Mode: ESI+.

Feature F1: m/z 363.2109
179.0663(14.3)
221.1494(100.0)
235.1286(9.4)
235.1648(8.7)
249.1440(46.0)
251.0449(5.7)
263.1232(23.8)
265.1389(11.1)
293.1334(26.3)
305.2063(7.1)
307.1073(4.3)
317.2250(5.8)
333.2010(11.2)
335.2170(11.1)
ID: Mass differences fit CO to 335.2170, CH2O to 333.2010. Eluted at 11.7 min.

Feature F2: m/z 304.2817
97.1005(1.4) = C7H13+
106.0854(12.6) = C4H12NO2+ (loss of C13H26O)
111.1159(1.0) = C8H15+ (loss of C9H23NO3)
118.0854(4.1) = C5H12NO2+ (loss of C12H26O)
120.0646(1.3) = C4H10NO3+ (loss of C13H28)
122.0802(1.2) = C4H12NO3+ (loss of C13H26)
256.2614(1.3) = C16H34NO+ (loss of CH4O2)
286.2717(21.4) = C17H36NO2+ (loss of H2O)
304.2821(100.0) = C17H38NO3+ (precursor)
ID: Tentatively N,N-bis(2-hydroxyethyl)tridecan-1-amine oxide, CCCCCCCCCCCCC[N+]([O-])(CCO)CCO or a related isomer (C17H37NO3, [M+H]+). Estimated probability 0.68. Eluted at 11.8 min.
Chance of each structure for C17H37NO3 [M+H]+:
N,N-bis(2-hydroxyethyl)tridecan-1-amine oxide, CCCCCCCCCCCCC[N+]([O-])(CCO)CCO, p=68%
none of these, p=32%

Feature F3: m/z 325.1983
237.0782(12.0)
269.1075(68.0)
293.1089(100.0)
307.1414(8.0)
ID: Best ion formula, uncertain: C18H29O5+. This scan alone may not settle the call. Some main peaks are unassigned, so the spectrum may be mixed. Eluted at 11.9 min.

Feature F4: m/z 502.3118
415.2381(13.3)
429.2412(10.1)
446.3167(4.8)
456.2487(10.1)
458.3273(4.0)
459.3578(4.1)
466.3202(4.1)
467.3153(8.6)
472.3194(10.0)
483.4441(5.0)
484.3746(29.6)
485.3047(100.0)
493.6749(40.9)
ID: Best ion formula, uncertain: C29H44NO6+. This scan alone may not settle the call. Some main peaks are unassigned, so the spectrum may be mixed. Eluted at 12.0 min.

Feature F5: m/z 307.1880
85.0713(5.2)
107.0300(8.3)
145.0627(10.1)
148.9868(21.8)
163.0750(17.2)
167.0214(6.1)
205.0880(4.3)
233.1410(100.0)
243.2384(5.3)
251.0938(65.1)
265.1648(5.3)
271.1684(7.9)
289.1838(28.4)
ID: Composition C18H27O4+; not identified further. This scan alone may not settle the call. Some main peaks are unassigned, so the spectrum may be mixed. Eluted at 12.1 min.

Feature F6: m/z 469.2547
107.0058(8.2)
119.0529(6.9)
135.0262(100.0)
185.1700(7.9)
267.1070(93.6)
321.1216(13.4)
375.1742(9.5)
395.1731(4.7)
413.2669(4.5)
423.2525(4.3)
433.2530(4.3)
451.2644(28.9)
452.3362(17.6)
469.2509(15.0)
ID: Best ion formula, uncertain: C28H37O6+. This scan alone may not settle the call. Some main peaks are unassigned, so the spectrum may be mixed. Eluted at 12.1 min.

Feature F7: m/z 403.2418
333.2370(100.0) = C19H34NaO3+ (loss of C3H2O2)
403.2419(94.9) = C22H36NaO5+ (precursor)
ID: Best ion formula, uncertain: C22H36NaO5+. This ion alone may not settle the call. Estimated probability 0.59. Eluted at 12.2 min.

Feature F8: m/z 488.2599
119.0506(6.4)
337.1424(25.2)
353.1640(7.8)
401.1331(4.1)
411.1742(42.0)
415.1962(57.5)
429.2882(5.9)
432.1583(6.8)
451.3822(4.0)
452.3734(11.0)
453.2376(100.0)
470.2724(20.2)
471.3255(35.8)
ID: Best ion formula, uncertain: C27H38NO7+. This scan alone may not settle the call. Some main peaks are unassigned, so the spectrum may be mixed. Eluted at 12.2 min.

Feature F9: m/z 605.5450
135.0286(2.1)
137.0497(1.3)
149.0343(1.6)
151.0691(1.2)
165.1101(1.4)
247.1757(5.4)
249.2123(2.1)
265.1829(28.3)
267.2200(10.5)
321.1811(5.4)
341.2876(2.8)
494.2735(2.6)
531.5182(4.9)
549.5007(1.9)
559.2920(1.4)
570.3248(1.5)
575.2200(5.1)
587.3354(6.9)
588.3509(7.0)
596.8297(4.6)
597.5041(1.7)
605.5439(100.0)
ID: Composition C39H73O4+; not identified further. This scan alone may not settle the call. Eluted at 12.3 min.

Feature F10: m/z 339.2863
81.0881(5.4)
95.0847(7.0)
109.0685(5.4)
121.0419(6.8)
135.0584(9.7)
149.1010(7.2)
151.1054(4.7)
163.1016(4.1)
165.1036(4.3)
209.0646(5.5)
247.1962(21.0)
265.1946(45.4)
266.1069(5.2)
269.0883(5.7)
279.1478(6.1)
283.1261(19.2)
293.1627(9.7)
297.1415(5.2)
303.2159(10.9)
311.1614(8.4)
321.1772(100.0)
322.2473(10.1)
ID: Composition C21H39O3+; not identified further. This scan alone may not settle the call. Some main peaks are unassigned, so the spectrum may be mixed. Eluted at 12.3 min.

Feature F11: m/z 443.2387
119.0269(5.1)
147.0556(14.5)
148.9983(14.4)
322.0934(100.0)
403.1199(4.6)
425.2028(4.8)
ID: Best ion formula, uncertain: C26H35O6+. This scan alone may not settle the call. Some main peaks are unassigned, so the spectrum may be mixed. Eluted at 12.4 min.

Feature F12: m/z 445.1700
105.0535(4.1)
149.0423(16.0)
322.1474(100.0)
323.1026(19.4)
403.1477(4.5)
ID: Best ion formula, uncertain: C24H26N2NaO5+. Eluted at 12.4 min.

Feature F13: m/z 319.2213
179.0663(6.2) = C8H12NaO3+ (loss of C10H20)
221.1493(100.0) = C12H22NaO2+ (loss of C6H10O)
249.1438(36.6) = C13H22NaO3+ (loss of C5H10)
291.2271(4.7) = C17H32NaO2+ (loss of CO)
319.2216(27.0) = C18H32NaO3+ (precursor)
ID: Likely formula C18H32O3 ([M+Na]+, ion C18H32NaO3+). This scan alone may not settle the call. Estimated probability 0.76. Eluted at 12.5 min.

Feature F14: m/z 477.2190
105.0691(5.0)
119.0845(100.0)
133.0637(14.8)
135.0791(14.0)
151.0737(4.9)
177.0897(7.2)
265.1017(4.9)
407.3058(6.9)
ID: Fragments with one fitting formula: 119.0845 C9H11+, 105.0691 C8H9+. Candidate ion formulas, none certain: C24H33N2O8+ (80% of fragment height). Eluted at 12.5 min.

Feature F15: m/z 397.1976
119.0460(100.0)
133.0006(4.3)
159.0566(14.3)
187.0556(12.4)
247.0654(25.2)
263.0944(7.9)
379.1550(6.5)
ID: Best ion formula, uncertain: C24H29O5+. This scan alone may not settle the call. Some main peaks are unassigned, so the spectrum may be mixed. Eluted at 12.7 min.

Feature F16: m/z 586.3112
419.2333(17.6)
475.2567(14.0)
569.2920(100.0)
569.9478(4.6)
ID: Composition C36H44NO6+; not identified further. This scan alone may not settle the call. Eluted at 12.7 min.

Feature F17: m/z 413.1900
119.0355(8.9)
132.9952(15.8)
263.0820(5.9)
279.0843(100.0) = C14H15O6+ (loss of C8H15Na)
395.1818(38.1)
ID: Best ion formula, uncertain: C22H30NaO6+. This scan alone may not settle the call. Estimated probability 0.69. Eluted at 12.7 min.

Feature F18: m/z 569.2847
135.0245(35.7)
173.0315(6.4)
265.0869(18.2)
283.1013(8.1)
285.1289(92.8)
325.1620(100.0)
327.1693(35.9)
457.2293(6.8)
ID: Best ion formula, uncertain: C36H41O6+. This scan alone may not settle the call. Eluted at 12.7 min.

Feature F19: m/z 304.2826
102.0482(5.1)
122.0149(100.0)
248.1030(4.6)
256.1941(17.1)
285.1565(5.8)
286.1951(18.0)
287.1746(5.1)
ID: Best ion formula, uncertain: C17H38NO3+. This scan alone may not settle the call. Eluted at 12.9 min.

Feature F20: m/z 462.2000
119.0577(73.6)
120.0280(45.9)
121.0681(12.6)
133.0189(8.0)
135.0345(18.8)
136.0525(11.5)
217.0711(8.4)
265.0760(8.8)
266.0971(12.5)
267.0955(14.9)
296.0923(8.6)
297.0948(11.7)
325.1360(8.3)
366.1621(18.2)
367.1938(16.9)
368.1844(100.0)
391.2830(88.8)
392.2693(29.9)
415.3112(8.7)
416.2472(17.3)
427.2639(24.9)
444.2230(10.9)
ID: Best ion formula, uncertain: C26H28N3O5+. This scan alone may not settle the call. Eluted at 12.9 min.

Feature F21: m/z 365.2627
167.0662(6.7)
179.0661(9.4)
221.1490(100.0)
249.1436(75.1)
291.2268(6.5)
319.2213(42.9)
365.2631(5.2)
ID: Mass differences fit C2H6O to 319.2213. Eluted at 12.9 min.

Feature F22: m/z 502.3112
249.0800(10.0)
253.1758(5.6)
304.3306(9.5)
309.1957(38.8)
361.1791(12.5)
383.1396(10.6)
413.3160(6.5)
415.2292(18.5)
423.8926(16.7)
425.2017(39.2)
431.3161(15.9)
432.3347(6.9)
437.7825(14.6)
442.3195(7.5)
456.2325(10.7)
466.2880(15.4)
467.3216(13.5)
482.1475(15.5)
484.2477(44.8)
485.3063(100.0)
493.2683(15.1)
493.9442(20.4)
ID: Best ion formula, uncertain: C29H44NO6+. This scan alone may not settle the call. Some main peaks are unassigned, so the spectrum may be mixed. Eluted at 13.0 min.

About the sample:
Organism: Homo sapiens
Acquired on: LTQ Orbitrap Velos
Study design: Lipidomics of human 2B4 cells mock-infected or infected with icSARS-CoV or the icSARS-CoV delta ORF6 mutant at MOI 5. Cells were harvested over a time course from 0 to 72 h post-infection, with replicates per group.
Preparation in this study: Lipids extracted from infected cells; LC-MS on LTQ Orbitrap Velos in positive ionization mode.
Treatment: mock infection
Dose: MOI 5
Time: 24 h post-infection
Strain: 2B4
Material: cells
Method: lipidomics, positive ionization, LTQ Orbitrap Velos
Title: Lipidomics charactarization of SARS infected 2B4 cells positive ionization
